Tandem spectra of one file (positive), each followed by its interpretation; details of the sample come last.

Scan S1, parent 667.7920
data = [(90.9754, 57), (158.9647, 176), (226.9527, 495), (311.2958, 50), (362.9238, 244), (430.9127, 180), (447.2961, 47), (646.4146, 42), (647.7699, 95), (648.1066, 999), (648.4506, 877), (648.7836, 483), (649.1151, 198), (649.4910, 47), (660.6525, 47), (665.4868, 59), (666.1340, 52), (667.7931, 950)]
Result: Likely inorganic or metal-containing ion. A better scan would help confirm this. RT = 9.8 min

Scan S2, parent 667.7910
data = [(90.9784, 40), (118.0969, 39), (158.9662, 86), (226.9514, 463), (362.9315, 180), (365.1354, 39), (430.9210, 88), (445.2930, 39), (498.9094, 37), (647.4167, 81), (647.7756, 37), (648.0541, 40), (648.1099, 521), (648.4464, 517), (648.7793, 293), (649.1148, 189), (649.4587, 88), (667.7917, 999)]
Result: Likely inorganic or metal-containing ion. A better scan would help confirm this. RT = 9.8 min

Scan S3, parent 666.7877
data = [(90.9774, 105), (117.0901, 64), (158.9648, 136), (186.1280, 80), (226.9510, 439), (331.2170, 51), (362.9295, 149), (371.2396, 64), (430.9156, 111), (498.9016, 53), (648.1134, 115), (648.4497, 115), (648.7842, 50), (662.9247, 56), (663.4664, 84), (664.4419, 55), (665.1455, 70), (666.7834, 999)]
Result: Likely inorganic or metal-containing ion. RT = 9.9 min

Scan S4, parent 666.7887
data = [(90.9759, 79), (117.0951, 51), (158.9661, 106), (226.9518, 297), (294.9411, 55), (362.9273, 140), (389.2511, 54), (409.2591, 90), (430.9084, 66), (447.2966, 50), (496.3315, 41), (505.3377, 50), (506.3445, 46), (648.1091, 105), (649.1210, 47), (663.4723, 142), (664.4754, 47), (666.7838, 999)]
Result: Likely inorganic or metal-containing ion. A better scan would help confirm this. RT = 9.9 min

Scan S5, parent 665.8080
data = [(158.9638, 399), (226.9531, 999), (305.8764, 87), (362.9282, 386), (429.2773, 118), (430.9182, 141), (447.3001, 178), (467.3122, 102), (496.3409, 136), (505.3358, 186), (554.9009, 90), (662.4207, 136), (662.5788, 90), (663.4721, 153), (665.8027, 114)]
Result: Likely inorganic or metal-containing ion. RT = 9.9 min

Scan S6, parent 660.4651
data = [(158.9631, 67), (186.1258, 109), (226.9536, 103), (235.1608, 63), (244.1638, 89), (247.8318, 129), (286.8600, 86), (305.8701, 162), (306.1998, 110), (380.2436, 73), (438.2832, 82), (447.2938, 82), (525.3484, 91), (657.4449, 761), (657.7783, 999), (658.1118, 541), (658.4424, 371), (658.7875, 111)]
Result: Formula: undetermined. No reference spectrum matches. RT = 9.9 min

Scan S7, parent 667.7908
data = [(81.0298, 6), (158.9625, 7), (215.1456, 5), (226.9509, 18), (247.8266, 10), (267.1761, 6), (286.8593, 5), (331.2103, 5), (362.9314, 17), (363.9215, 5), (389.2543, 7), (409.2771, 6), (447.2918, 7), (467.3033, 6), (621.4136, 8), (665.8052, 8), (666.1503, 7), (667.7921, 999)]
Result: Likely inorganic or metal-containing ion. A better scan would help confirm this. RT = 10.0 min

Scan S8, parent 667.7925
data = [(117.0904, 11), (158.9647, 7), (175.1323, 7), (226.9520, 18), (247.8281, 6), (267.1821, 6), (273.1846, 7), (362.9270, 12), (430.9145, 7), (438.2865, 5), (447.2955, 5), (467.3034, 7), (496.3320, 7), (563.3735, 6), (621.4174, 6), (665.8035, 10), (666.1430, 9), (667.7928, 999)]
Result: Likely inorganic or metal-containing ion. RT = 10.0 min

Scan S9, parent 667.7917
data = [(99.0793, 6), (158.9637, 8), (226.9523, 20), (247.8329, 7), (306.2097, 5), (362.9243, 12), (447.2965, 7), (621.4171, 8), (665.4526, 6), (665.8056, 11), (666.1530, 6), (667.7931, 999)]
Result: Likely inorganic or metal-containing ion. A better scan would help confirm this. RT = 10.0 min

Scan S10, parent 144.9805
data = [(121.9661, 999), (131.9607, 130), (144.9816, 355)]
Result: Likely inorganic or metal-containing ion. RT = 10.1 min

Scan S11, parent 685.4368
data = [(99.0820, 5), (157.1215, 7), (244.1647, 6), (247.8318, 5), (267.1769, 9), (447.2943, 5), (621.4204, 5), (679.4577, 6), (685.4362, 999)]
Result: Ion formula probably C42H63NaO4P+. This ion alone may not settle the call. RT = 10.2 min

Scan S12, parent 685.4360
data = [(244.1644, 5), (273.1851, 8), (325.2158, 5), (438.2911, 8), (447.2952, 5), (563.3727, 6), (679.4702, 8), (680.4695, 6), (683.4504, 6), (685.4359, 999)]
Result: Ion formula probably C42H63NaO4P+. This ion alone may not settle the call. RT = 10.3 min

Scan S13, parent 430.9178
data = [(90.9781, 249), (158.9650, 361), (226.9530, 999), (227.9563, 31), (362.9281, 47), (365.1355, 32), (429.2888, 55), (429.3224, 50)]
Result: Likely inorganic or metal-containing ion. RT = 10.3 min

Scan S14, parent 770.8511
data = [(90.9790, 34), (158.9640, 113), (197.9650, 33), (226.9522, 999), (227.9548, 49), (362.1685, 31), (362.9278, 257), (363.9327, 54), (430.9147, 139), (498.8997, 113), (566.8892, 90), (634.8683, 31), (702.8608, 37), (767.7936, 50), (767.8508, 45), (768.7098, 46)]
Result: Reads as salt cluster ion (C11H7O18F6Na10+). A better scan would help confirm this. RT = 10.4 min

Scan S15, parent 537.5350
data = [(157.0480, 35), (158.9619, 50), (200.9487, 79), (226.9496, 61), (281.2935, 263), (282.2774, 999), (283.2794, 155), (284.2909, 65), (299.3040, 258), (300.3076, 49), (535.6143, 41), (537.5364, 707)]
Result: [M+H]+ of C34H68N2O2; a weak lead is N-[2-(hexadecanoylamino)ethyl]hexadecanamide, CCCCCCCCCCCCCCCC(=O)NCCNC(=O)CCCCCCCCCCCCCCC or something close to it. A better scan would help confirm this. RT = 10.4 min.
Assigned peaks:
- 537.5364 = precursor
- 299.3040 = C18H39N2O+
- 282.2774 = C18H36NO+
- 281.2935 = C18H37N2+
Ranked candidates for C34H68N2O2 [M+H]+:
- N-[2-(hexadecanoylamino)ethyl]hexadecanamide, CCCCCCCCCCCCCCCC(=O)NCCNC(=O)CCCCCCCCCCCCCCC, p=0.70
- not listed, p=0.30

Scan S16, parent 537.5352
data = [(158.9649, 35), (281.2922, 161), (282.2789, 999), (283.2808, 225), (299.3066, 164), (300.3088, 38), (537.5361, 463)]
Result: [M+H]+ of C34H68N2O2; a weak lead is N-[2-(hexadecanoylamino)ethyl]hexadecanamide, CCCCCCCCCCCCCCCC(=O)NCCNC(=O)CCCCCCCCCCCCCCC or something close to it. A better scan would help confirm this. RT = 10.5 min.
Assigned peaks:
- 537.5361 = precursor
- 299.3066 = C18H39N2O+
- 282.2789 = C18H36NO+
Ranked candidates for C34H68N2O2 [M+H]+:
- N-[2-(hexadecanoylamino)ethyl]hexadecanamide, CCCCCCCCCCCCCCCC(=O)NCCNC(=O)CCCCCCCCCCCCCCC, p=0.70
- not listed, p=0.30

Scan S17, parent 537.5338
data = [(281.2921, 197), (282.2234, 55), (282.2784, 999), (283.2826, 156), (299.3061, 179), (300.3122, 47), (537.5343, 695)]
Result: [M+H]+ of C34H68N2O2; a weak lead is N-[2-(hexadecanoylamino)ethyl]hexadecanamide, CCCCCCCCCCCCCCCC(=O)NCCNC(=O)CCCCCCCCCCCCCCC or something close to it. A better scan would help confirm this. RT = 10.5 min.
Assigned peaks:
- 537.5343 = precursor
- 299.3061 = C18H39N2O+
- 282.2784 = C18H36NO+
Ranked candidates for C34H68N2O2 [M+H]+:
- N-[2-(hexadecanoylamino)ethyl]hexadecanamide, CCCCCCCCCCCCCCCC(=O)NCCNC(=O)CCCCCCCCCCCCCCC, p=0.70
- not listed, p=0.30

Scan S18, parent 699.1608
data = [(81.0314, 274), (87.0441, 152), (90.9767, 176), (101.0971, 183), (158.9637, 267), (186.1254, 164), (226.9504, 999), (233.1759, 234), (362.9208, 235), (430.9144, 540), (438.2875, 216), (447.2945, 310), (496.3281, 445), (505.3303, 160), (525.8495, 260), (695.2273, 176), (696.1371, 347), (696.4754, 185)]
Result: By mass alone: 87.0441 C4H7O2+. Formula: undetermined. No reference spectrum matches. RT = 10.5 min

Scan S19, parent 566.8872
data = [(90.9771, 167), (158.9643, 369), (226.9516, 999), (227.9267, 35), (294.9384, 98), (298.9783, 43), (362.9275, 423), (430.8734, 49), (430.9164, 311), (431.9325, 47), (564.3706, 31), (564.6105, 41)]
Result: Likely inorganic or metal-containing ion. RT = 10.5 min

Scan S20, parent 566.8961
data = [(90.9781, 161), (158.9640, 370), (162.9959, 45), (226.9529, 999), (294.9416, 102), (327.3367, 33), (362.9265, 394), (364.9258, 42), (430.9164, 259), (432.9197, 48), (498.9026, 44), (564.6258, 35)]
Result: Likely inorganic or metal-containing ion. RT = 10.6 min

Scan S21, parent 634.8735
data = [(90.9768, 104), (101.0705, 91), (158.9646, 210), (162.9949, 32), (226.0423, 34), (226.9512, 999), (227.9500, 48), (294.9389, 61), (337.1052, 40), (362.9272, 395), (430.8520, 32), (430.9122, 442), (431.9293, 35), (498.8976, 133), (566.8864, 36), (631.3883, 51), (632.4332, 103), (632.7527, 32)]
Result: Likely inorganic or metal-containing ion. RT = 10.6 min

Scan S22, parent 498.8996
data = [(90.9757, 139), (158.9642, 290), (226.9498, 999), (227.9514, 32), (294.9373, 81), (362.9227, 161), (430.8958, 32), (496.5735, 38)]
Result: Likely inorganic or metal-containing ion. RT = 10.7 min

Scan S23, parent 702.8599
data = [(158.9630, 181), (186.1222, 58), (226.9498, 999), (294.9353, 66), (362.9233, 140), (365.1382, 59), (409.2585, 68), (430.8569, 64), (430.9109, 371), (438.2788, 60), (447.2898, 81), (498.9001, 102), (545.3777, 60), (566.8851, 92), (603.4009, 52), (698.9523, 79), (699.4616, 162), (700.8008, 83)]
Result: Reads as salt cluster ion (C10H6O16F6Na9+). A better scan would help confirm this. RT = 10.7 min

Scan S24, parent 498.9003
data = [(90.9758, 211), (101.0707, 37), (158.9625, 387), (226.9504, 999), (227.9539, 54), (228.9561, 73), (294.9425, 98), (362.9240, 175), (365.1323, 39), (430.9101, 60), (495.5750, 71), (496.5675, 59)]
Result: Likely inorganic or metal-containing ion. RT = 10.7 min

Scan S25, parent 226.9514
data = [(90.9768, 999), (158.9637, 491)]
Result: Likely inorganic or metal-containing ion. RT = 10.7 min

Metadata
Species: Homo sapiens
Instrument: maXis
Study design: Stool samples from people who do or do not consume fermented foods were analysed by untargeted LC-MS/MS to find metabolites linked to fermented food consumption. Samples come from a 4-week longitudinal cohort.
Material: feces
Data set: Danone fermentation study
Repository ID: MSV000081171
